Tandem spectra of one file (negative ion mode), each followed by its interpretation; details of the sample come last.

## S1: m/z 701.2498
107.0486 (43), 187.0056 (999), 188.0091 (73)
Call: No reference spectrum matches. Ranked ion formulas (unconfirmed): C33H38FN4O12- (92% of fragment height). The first would be C33H39FN4O12 as [M-H]-. Collision energy 30.

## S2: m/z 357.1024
79.9573 (999), 80.9651 (89, HO3S-), 124.0073 (102), 163.0765 (96, C10H11O2-), 233.1549 (308, C15H21O2-), 233.1911 (47), 243.0335 (149, C10H11O5S-), 277.1812 (105), 321.1711 (70), 339.1817 (60), 357.1010 (120, C16H21O7S- (precursor))
Call: [M-H]- of C16H22O7S; best candidate, uncertain: Cc1c(C)c2c(c(C)c1OS(=O)(=O)O)CCC(C)(CCC(=O)O)O2. Confidence 0.63. Collision energy 40.
Possible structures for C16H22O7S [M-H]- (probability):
Cc1c(C)c2c(c(C)c1OS(=O)(=O)O)CCC(C)(CCC(=O)O)O2: 0.63
Cc1c(C)c(OS(=O)(=O)O)c(C)c(CCC2(C)CCC(=O)O2)c1O: 0.09
other: 0.28

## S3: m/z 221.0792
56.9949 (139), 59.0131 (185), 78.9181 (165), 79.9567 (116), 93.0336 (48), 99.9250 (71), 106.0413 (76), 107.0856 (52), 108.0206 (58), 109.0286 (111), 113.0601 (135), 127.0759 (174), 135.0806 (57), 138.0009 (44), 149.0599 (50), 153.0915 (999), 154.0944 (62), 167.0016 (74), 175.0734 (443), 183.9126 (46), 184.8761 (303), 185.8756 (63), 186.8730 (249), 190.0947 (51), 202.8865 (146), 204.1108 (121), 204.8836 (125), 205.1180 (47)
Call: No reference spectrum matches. No confident formula. Mass differences fit CH2O2 to 175.0734. Fragments with one fitting formula: 59.0131 C2H3O2-. Collision energy 50.

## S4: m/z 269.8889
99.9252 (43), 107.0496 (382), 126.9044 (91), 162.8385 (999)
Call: Reads as inorganic or metal-containing ion. Confidence 0.80. Collision energy 50.

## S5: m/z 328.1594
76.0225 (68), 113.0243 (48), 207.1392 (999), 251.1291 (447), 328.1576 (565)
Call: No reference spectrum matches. Ranked ion formulas (unconfirmed): C16H26NO4S- (85% of fragment height). The first would be C16H27NO4S as [M-H]-. Under C16H26NO4S-: assigned ions: 251.1291 C14H19O4-, 207.1392 C13H19O2-, 113.0243 C5H5O3-, 76.0225 C2H6NS-. Collision energy 15.

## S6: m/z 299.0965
155.1078 (5, C9H15O2-), 183.0120 (10, C8H7O3S-), 281.1764 (9), 299.0963 (999, C14H19O5S- (precursor))
Call: [M-H]- of C14H20O5S; a weak lead is 5-(4-sulfophenyl)octanoic acid, CCCC(CCCC(=O)O)c1ccc(S(=O)(=O)O)cc1 or something close to it. A better scan would help confirm this. Confidence 0.50. Collision energy 25.
Possible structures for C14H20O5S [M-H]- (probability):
5-(4-sulfophenyl)octanoic acid, CCCC(CCCC(=O)O)c1ccc(S(=O)(=O)O)cc1: 0.39
SPA-8C, CCC(CCCCC(=O)O)c1ccc(S(=O)(=O)O)cc1: 0.10
other: 0.51

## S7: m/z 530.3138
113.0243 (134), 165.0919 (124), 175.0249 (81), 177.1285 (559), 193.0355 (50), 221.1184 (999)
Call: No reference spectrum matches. Ranked ion formulas (unconfirmed): C30H44NO7- (89% of fragment height). The first would be C30H45NO7 as [M-H]-. Under C30H44NO7-: fragments: 221.1184 C13H17O3-, 193.0355 C6H9O7-, 177.1285 C12H17O-, 175.0249 C6H7O6-, 165.0919 C10H13O2-, 113.0243 C5H5O3-. Collision energy 20.

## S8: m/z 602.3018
96.9600 (548, HO4S-), 381.2107 (24), 426.1958 (36, C21H32NO6S-), 602.3007 (999, C29H48NO10S- (precursor))
Call: Likely formula C29H49NO10S ([M-H]-, ion C29H48NO10S-). Confidence 0.77. Collision energy 40.

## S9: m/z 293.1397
121.0294 (5, C7H5O2-), 145.1232 (13, C8H17O2-), 249.1496 (18, C15H21O3-), 293.1390 (999, C16H21O5- (precursor))
Call: Likely formula C16H22O5 ([M-H]-, ion C16H21O5-). Confidence 0.86. Collision energy 10.

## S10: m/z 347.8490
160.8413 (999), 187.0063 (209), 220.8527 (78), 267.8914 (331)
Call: Reads as inorganic or metal-containing ion. Confidence 0.80. Collision energy 20.

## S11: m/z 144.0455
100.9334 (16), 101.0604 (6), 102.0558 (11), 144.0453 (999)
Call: Tentative composition C9H6NO-. Collision energy 10.

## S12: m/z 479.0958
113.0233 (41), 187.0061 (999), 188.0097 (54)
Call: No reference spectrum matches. Ranked ion formulas (unconfirmed): C21H23N2O7S2- (100% of fragment height). Collision energy 20.

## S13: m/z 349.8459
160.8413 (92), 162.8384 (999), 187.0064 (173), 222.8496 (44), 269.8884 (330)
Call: Reads as inorganic or metal-containing ion. Confidence 0.80. Collision energy 20.

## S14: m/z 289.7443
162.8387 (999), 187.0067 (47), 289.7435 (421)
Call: Reads as inorganic or metal-containing ion. Confidence 0.80. Collision energy 10.

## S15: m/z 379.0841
59.0137 (11, C2H3O2-), 71.0137 (7, C3H3O2-), 75.0086 (13, C2H3O3-), 79.9573 (127), 80.9651 (118, HO3S-), 85.0294 (20, C4H5O2-), 95.0137 (7, C5H3O2-), 96.9600 (7, HO4S-), 99.0086 (7, C4H3O3-), 102.9470 (8, NaO3S-), 113.0243 (32, C5H5O3-), 163.0764 (5, C10H11O2-), 172.0530 (6), 174.9561 (27), 203.0714 (52), 216.0073 (11), 231.1392 (20, C15H19O2-), 243.0334 (92, C10H11O5S-), 253.1235 (8), 271.1315 (7, C15H20NaO3-), 275.1291 (8, C16H19O4-), 276.1370 (24, C16H20O4-•), 297.1116 (27, C16H18NaO4-), 299.0931 (5), 299.1306 (8), 315.1219 (7, C16H20NaO5-), 335.0938 (6, C15H20NaO5S-), 379.0836 (999, C16H20NaO7S- (precursor))
Call: [M+Na-2H]- of C16H22O7S; best candidate, uncertain: Cc1c(C)c2c(c(C)c1OS(=O)(=O)O)CCC(C)(CCC(=O)O)O2. Another ion of the same compound would help confirm this. Confidence 0.61. Collision energy 30.

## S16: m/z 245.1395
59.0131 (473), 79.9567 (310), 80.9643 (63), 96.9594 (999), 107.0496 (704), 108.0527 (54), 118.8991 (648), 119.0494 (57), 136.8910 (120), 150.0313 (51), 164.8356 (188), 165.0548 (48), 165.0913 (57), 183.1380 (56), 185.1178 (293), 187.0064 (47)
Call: Tentative composition C12H21O5-. Much of the strong signal is not assigned to this ion. Collision energy 50.

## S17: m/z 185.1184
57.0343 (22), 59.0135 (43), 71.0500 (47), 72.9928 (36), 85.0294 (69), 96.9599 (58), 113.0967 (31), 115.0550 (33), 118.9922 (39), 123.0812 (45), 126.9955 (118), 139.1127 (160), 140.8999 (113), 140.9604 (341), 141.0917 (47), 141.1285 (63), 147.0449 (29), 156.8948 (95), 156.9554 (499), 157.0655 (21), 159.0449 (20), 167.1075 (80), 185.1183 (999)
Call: Tentative composition C10H17O3-. Collision energy 30.

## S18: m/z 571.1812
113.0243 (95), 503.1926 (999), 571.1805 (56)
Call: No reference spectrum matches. Ranked ion formulas (unconfirmed): C22H36O15P- (90% of fragment height). Fragments with one fitting formula: 113.0243 C5H5O3-. Collision energy 25.

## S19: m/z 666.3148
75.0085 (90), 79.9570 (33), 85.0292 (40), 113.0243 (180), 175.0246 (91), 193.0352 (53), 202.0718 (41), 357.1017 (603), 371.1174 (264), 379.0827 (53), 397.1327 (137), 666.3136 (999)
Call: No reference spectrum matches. No confident formula. Fragments with one fitting formula: 113.0243 C5H5O3-, 85.0292 C4H5O2-, 75.0085 C2H3O3-. Often a marker: 113.0243 (hexuronic acid or hexose fragment); isomers are possible. Collision energy 25.

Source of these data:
Study organism: Homo sapiens
Title: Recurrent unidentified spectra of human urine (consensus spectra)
